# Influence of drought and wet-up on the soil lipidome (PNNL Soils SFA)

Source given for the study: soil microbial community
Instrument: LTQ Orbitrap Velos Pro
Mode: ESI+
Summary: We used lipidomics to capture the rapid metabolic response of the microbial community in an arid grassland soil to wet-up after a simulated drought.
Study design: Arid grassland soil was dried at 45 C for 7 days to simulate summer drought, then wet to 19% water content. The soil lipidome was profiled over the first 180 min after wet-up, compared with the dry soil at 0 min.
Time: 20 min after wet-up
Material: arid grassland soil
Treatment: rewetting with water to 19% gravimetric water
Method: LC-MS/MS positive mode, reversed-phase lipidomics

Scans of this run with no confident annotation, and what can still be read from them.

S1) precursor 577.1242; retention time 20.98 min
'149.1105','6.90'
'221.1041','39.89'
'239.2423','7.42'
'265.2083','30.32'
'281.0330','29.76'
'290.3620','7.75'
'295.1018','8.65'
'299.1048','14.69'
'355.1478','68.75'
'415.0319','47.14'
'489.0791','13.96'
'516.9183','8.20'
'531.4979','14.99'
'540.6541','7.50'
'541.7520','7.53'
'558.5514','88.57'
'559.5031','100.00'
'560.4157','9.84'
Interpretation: Reads as siloxane background ion. This scan alone may not settle the call. (p = 0.93)

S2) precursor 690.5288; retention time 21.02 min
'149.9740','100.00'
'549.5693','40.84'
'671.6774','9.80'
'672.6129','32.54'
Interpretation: Reads as inorganic or metal-containing ion. (p = 0.65)

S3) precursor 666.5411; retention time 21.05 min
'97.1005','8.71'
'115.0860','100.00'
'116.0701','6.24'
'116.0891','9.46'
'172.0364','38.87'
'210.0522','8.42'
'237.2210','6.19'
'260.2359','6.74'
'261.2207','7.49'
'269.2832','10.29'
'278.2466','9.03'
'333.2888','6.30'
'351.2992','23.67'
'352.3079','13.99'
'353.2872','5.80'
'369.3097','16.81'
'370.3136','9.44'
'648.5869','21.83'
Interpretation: Low-mass fragments fit 116.0701 C5H10NO2+, 115.0860 C5H11N2O+, 97.1005 C7H13+. No formula scored well. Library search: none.

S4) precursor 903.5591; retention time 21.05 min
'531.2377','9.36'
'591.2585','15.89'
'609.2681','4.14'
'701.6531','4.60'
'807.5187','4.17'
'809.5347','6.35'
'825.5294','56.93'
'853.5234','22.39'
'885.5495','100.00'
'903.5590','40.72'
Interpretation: Likely formula C55H74N4O7 ([M+H]+, ion C55H75N4O7+). (p = 0.90).
Assigned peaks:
  591.2585: C35H35N4O5+
  609.2681: C35H37N4O6+
  825.5294: C53H69N4O4+ (C2H6O3 lost)
  853.5234: C54H69N4O5+ (CH6O2 lost)
  885.5495: C55H73N4O6+ (H2O lost)
  903.5590: C55H75N4O7+ (precursor)

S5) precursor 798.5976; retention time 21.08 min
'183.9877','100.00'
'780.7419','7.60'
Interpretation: Tentative composition C45H85NO8P+. This scan alone may not settle the call.

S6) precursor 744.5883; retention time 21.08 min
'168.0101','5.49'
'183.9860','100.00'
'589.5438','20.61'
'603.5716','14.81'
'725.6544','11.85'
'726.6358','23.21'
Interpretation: Tentative composition C42H83NO7P+.

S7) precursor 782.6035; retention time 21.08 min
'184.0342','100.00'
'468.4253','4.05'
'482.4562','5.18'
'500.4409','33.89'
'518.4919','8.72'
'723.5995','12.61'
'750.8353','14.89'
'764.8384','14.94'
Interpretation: Tentative composition C45H85NO7P+. Some main peaks are unassigned, so the spectrum may be mixed.

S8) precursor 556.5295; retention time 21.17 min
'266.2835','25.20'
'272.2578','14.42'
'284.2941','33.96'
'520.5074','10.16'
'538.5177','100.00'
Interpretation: Likely the lipid Cer 34:0;O3 (C34H69NO4, [M+H]+). (p = 0.89).
Assigned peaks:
  266.2835: C18H36N+
  272.2578: C16H34NO2+
  284.2941: C18H38NO+
  520.5074: C34H66NO2+ (2 H2O lost)
  538.5177: C34H68NO3+ (H2O lost)

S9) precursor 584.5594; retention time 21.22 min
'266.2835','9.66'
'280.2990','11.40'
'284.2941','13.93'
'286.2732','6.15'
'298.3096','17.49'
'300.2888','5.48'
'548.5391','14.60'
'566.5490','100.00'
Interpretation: Tentatively the lipid Cer 36:0;O3 (C36H73NO4, [M+H]+). (p = 0.54).
Assigned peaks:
  266.2835: C18H36N+
  280.2990: C19H38N+
  284.2941: C18H38NO+
  286.2732: C17H36NO2+
  298.3096: C19H40NO+
  300.2888: C18H38NO2+
  548.5391: C36H70NO2+ (2 H2O lost)
  566.5490: C36H72NO3+ (H2O lost)

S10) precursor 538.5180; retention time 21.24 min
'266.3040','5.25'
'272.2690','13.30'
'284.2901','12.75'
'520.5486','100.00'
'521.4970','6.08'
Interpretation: Tentative composition C34H68NO3+. This scan alone may not settle the call.

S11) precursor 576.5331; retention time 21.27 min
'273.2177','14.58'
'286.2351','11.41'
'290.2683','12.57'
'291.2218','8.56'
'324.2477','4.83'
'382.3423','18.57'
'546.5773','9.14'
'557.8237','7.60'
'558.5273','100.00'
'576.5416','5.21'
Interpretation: Composition C37H70NO3+; not identified further. This scan alone may not settle the call.

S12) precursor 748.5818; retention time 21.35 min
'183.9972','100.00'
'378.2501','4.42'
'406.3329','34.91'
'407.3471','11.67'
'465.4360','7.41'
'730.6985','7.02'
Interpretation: Composition C41H83NO8P+; not identified further. This scan alone may not settle the call.

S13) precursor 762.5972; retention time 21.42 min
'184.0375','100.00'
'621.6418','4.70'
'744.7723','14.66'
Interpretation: Tentative composition C42H85NO8P+.

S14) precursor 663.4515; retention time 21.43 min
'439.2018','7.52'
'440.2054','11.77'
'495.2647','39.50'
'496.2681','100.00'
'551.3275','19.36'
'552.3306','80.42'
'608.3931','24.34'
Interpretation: Composition C42H64O4P+; not identified further. Some main peaks are unassigned, so the spectrum may be mixed.

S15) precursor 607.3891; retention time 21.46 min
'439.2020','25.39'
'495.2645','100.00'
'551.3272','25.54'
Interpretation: Likely formula C38H55O4P ([M+H]+, ion C38H56O4P+). (p = 0.88).
Assigned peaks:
  439.2020: C26H32O4P+ (C12H24 lost)
  495.2645: C30H40O4P+ (C8H16 lost)
  551.3272: C34H48O4P+ (C4H8 lost)
Candidates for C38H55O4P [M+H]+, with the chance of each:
  0.16 CC(C)(C)c1ccc(OP(=O)(Oc2ccc(C(C)(C)C)cc2C(C)(C)C)Oc2ccc(C(C)(C)C)cc2C(C)(C)C)cc1 (in silico)
  0.04 (2-tert-butylphenyl) bis(2,4-ditert-butylphenyl) phosphate, CC(C)(C)c1ccc(OP(=O)(Oc2ccccc2C(C)(C)C)Oc2ccc(C(C)(C)C)cc2C(C)(C)C)c(C(C)(C)C)c1
  0.80 not listed

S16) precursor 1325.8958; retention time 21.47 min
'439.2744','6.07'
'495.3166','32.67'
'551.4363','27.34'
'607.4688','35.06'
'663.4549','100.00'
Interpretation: Tentative composition C84H127O8P2+. Another ion of the same compound would help confirm this. Some main peaks are unassigned, so the spectrum may be mixed.

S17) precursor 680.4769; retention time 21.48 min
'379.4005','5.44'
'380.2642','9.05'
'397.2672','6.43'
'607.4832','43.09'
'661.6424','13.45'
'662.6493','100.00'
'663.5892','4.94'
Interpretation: Tentative composition C42H67NO4P+. Another ion of the same compound would help confirm this. Some main peaks are unassigned, so the spectrum may be mixed.

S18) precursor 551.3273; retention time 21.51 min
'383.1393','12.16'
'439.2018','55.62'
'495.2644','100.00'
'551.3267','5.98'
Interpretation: Likely formula C34H47O4P ([M+H]+, ion C34H48O4P+). (p = 0.75).
Assigned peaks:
  383.1393: C22H24O4P+ (C12H24 lost)
  439.2018: C26H32O4P+ (C8H16 lost)
  495.2644: C30H40O4P+ (C4H8 lost)
  551.3267: C34H48O4P+ (precursor)
Candidates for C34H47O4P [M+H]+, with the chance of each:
  0.28 bis(2,4-ditert-butylphenyl) phenyl phosphate, CC(C)(C)c1ccc(OP(=O)(Oc2ccccc2)Oc2ccc(C(C)(C)C)cc2C(C)(C)C)c(C(C)(C)C)c1
  0.03 CC(C)(C)c1ccc(OP(=O)(Oc2ccc(C(C)(C)C)cc2)Oc2ccc(C(C)(C)C)cc2C(C)(C)C)cc1 (in silico)
  0.69 not listed

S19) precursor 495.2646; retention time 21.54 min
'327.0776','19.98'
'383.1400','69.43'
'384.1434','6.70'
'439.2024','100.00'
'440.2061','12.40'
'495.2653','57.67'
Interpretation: Tentatively tris(4-tert-butylphenyl) phosphate, CC(C)(C)c1ccc(OP(=O)(Oc2ccc(C(C)(C)C)cc2)Oc2ccc(C(C)(C)C)cc2)cc1 (C30H39O4P, [M+H]+). (p = 0.54).
Assigned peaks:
  327.0776: C18H16O4P+ (C12H24 lost)
  383.1400: C22H24O4P+ (C8H16 lost)
  439.2024: C26H32O4P+ (C4H8 lost)
  495.2653: C30H40O4P+ (precursor)
Candidates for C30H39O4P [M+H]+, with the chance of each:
  0.54 tris(4-tert-butylphenyl) phosphate, CC(C)(C)c1ccc(OP(=O)(Oc2ccc(C(C)(C)C)cc2)Oc2ccc(C(C)(C)C)cc2)cc1
  0.09 Tris(tert-butylphenyl) phosphate, CC(C)(C)c1ccccc1OP(=O)(Oc1ccccc1C(C)(C)C)Oc1ccccc1C(C)(C)C
  0.06 tris[4-(2-methylpropyl)phenyl] phosphate, CC(C)Cc1ccc(OP(=O)(Oc2ccc(CC(C)C)cc2)Oc2ccc(CC(C)C)cc2)cc1
  0.31 not listed

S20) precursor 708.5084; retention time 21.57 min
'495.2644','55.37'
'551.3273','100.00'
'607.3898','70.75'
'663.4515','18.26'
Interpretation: Precursor loses C2H7N to 663.4515. Ranked ion formulas (unconfirmed): C44H71NO4P+ (score 0.13, explains 100%). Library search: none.

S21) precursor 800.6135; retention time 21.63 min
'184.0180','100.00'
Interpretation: Tentative composition C45H87NO8P+. Some main peaks are unassigned, so the spectrum may be mixed.

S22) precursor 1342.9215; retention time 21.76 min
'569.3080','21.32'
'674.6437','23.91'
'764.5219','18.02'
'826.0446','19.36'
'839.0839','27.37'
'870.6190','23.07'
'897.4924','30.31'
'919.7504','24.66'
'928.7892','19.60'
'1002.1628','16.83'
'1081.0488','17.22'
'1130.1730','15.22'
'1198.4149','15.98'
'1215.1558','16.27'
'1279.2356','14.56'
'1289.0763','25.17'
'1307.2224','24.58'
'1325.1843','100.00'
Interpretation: Composition C84H130NO8P2+; not identified further. Another ion of the same compound would help confirm this.

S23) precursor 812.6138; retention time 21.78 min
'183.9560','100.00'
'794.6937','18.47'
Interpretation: Tentative composition C46H87NO8P+. This scan alone may not settle the call. (p = 0.75)

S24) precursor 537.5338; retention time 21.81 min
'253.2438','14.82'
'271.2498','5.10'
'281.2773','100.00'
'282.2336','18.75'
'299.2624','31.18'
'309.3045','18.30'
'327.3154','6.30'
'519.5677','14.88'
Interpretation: Composition C34H69N2O2+; not identified further. This scan alone may not settle the call. Some main peaks are unassigned, so the spectrum may be mixed.

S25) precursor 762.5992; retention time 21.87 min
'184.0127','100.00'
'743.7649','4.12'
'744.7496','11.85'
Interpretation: Tentative composition C42H85NO8P+. This scan alone may not settle the call. (p = 0.70)
